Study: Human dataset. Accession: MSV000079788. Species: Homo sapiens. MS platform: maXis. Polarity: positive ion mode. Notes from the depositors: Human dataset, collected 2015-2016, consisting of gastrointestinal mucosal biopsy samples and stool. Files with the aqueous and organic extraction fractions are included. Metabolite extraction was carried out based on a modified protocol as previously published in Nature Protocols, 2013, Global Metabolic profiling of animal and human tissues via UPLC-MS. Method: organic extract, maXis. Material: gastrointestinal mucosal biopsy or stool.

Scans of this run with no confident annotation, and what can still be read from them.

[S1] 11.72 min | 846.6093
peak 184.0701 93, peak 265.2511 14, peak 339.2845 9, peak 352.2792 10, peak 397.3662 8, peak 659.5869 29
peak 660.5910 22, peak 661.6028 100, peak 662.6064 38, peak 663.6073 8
A weak lead: PS 40:2, C46H86NO10P, [M+H]+. The selected precursor is its M+2 isotope peak.

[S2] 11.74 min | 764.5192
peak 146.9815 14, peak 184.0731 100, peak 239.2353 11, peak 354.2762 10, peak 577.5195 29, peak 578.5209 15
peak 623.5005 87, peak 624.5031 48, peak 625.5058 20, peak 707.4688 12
Tentative composition C43H75NO8P+. Likely class: Glycerophospholipids.
Annotated peaks: 184.0731 C5H15NO4P+; 239.2353 C16H31O+; 577.5195 C37H69O4+; 707.4688 C40H68O8P+

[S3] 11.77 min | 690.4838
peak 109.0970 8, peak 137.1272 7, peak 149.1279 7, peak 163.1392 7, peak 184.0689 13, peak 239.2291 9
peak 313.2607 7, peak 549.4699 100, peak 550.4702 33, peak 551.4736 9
Tentative composition C40H69NO6P+.
Annotated peaks: 549.4699 C38H61O2+

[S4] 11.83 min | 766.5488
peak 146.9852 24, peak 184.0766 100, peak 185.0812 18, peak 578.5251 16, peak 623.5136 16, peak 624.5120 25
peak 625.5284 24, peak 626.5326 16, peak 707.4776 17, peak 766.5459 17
Mass differences fit C3H9N to 707.4776, C2H8NO4P to 625.5284. Formula: undetermined. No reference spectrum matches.

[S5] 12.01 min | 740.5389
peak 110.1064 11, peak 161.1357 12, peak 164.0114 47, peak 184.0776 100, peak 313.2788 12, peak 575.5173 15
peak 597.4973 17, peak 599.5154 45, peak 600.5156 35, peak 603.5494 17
Formula: undetermined. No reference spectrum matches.

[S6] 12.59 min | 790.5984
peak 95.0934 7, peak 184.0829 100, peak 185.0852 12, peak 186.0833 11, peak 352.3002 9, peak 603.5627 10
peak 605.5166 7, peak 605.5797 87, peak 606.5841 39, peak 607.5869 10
Ion formula C43H85NO9P+; adduct and structure open. Likely class: Glycerophospholipids.
Annotated peaks: 352.3002 C25H38N+

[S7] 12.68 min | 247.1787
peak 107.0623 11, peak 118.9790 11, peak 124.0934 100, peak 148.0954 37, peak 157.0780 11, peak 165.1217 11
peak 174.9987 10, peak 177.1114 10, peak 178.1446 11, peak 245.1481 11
The ion at 124.0934 would be the monomer if this is a proton-bound dimer. Formula: undetermined. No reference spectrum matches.

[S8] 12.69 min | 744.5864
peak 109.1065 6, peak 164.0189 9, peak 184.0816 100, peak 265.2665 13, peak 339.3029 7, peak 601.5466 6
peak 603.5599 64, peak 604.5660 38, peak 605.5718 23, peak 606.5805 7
Tentative composition C42H83NO7P+. A better scan would help confirm this.
Annotated peaks: 339.3029 C25H39+; 604.5660 C39H74NO3+; 606.5805 C39H76NO3+

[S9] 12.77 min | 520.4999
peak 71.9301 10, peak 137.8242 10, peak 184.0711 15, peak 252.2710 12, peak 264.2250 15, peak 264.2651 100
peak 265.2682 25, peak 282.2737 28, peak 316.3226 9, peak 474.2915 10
Formula: undetermined. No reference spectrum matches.

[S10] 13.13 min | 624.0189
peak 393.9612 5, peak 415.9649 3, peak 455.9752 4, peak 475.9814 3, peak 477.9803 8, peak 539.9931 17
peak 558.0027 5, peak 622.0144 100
Reads as inorganic or metal-containing ion.

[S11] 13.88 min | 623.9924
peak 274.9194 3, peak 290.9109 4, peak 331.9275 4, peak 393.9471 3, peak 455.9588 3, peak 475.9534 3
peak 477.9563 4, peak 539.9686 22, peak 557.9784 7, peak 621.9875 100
Reads as inorganic or metal-containing ion.

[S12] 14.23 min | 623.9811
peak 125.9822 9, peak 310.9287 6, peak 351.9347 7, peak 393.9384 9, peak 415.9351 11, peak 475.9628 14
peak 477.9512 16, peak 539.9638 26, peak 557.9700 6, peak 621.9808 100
Reads as inorganic or metal-containing ion. A better scan would help confirm this.

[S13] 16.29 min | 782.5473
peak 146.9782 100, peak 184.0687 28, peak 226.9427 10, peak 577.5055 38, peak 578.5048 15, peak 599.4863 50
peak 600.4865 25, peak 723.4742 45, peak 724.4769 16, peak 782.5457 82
Mass differences fit C3H9N to 723.4742. Formula: undetermined. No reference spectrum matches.

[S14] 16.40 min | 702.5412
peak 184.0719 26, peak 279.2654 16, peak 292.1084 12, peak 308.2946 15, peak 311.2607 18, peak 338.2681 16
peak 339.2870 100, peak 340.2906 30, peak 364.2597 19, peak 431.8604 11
Tentative composition C39H77NO7P+. Likely class: Glycerophospholipids.
Annotated peaks: 184.0719 C5H15NO4P+; 292.1084 C15H19NO3P+; 308.2946 C20H38NO+; 311.2607 C22H33N+•; 338.2681 C20H36NO3+; 339.2870 C21H39O3+; 364.2597 C18H39NO4P+
